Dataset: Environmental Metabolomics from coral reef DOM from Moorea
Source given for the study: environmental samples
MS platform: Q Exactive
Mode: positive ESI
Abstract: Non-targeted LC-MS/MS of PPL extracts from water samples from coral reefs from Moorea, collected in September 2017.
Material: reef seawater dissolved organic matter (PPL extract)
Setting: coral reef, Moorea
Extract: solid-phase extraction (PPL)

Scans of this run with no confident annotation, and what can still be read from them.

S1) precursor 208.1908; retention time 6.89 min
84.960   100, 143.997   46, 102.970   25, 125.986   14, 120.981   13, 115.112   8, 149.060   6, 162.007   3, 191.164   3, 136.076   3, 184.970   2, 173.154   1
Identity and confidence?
Ion formula probably C10H26NO3+. A better scan would help confirm this. Some main peaks are unassigned, so the spectrum may be mixed.

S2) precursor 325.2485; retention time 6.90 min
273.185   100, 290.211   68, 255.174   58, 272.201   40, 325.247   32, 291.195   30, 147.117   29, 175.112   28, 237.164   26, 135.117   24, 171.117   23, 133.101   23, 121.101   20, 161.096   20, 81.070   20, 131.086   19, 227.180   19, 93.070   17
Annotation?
C18H33N2O3+; most likely C18H32N2O3 as [M+H]+. No structure assigned. A better scan would help confirm this. (p = 0.80).
Peak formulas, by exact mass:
- 81.070 C6H9+
- 93.070 C7H9+
- 121.101 C9H13+
- 131.086 C10H11+ loss of C8H22N2O3
- 133.101 C10H13+ loss of C8H20N2O3
- 135.117 C10H15+ loss of C8H18N2O3
- 147.117 C11H15+ loss of C7H18N2O3
- 161.096 C11H13O+ loss of C7H20N2O2
- 171.117 C13H15+ loss of C5H18N2O3
- 175.112 C12H15O+ loss of C6H18N2O2
- 227.180 C17H23+ loss of CH10N2O3
- 272.201 C18H26NO+ loss of 2 H2O + NH3
- 290.211 C18H28NO2+ loss of H2O + NH3
- 325.247 precursor

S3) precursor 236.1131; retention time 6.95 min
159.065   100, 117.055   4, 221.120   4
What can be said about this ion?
Tentatively triacetin, CC(=O)OCC(COC(C)=O)OC(C)=O or a related isomer (C9H14O6, [M+NH4]+). (p = 0.64).
Peak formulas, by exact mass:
- 159.065 C7H11O4+ loss of C2H7NO2
Chance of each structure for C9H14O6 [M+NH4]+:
- triacetin, CC(=O)OCC(COC(C)=O)OC(C)=O: 49%
- other: 51%

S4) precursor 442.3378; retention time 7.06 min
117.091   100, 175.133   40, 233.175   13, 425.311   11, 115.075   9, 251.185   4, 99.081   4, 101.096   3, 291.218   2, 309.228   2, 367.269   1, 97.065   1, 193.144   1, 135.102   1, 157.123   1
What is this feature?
Likely PPG (7), CC(O)COC(C)COC(C)COC(C)COC(C)COC(C)COC(C)CO (C21H44O8, [M+NH4]+). Class: Organooxygen compounds. (p = 0.76).
Peak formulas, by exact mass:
- 115.075 C6H11O2+
- 117.091 C6H13O2+
- 175.133 C9H19O3+
- 233.175 C12H25O4+
- 251.185 C12H27O5+ loss of C9H21NO3
- 425.311 C21H45O8+ loss of NH3
Chance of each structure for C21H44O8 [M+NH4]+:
- PPG (7), CC(O)COC(C)COC(C)COC(C)COC(C)COC(C)COC(C)CO: 76%
- CC(O)COCC(C)OCC(C)OCC(C)OCC(C)OCC(C)OCC(C)O: 4%
- other: 20%

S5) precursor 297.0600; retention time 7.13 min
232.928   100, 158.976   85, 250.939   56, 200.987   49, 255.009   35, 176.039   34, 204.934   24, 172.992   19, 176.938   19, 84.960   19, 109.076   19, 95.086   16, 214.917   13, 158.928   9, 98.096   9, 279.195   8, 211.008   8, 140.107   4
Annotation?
By mass alone: 95.086 C7H11+. Formula: undetermined. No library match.

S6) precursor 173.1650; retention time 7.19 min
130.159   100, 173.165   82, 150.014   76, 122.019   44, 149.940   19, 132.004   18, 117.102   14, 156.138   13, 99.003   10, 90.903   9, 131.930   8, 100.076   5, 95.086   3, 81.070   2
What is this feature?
[M+H]+ of C9H20N2O; best candidate, uncertain: 1,1-dibutylurea, CCCCN(CCCC)C(N)=O.

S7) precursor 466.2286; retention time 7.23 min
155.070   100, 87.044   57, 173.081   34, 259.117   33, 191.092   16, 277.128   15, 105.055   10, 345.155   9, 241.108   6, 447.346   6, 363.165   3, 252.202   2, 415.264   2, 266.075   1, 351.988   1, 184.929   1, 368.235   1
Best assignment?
Likely CC(O)CC(=O)OC(C)CC(=O)OC(C)CC(=O)OC(C)CC(=O)OC(C)CC(=O)O (C20H32O11, [M+NH4]+). (p = 0.74).
Peak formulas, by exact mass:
- 87.044 C4H7O2+
- 105.055 C4H9O3+
- 155.070 C8H11O3+
- 173.081 C8H13O4+
- 191.092 C8H15O5+
- 241.108 C12H17O5+
- 259.117 C12H19O6+
- 277.128 C12H21O7+ loss of C8H15NO4
- 345.155 C16H25O8+ loss of C4H11NO3
Chance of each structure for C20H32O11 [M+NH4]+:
- CC(O)CC(=O)OC(C)CC(=O)OC(C)CC(=O)OC(C)CC(=O)OC(C)CC(=O)O: 74%
- other: 26%

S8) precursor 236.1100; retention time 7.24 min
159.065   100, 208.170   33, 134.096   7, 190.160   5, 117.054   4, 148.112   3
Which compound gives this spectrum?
By mass alone: 134.096 C9H12N+. Formula: undetermined. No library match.
